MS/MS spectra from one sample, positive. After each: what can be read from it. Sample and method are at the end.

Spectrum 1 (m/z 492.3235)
57.071:15[C4H9+] 74.097:100 81.070:5[C6H9+] 93.070:13[C7H9+] 133.102:7 151.111:5[C10H15O+] 251.046:16 307.110:18[C16H20O4P+ (loss of C12H27N)] 363.172:20 364.175:6
-> Best ion formula, uncertain: C28H47NO4P+. This ion alone may not settle the call. tR 615 s.

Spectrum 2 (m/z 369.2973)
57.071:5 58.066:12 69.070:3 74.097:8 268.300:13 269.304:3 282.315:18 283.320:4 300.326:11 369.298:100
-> Best ion formula, uncertain: C20H42NaO4+. This ion alone may not settle the call. tR 616 s.

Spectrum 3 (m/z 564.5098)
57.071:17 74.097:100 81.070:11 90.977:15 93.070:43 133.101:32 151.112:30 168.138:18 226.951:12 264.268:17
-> Low-mass fragments fit 168.138 C10H18NO+, 151.112 C10H15O+, 93.070 C7H9+, 81.070 C6H9+, 74.097 C4H12N+. Ranked ion formulas (unconfirmed): C34H66N3O3+ 0.40; C32H71NO4P+ 0.11. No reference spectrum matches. tR 617 s.

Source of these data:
Source given for the study: environmental samples
Instrument: Q Exactive HF
Preparation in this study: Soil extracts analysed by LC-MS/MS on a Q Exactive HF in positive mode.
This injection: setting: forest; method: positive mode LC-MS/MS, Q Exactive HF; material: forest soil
Study: Tuebingen Forest Soil Meta-Metabolome
Repository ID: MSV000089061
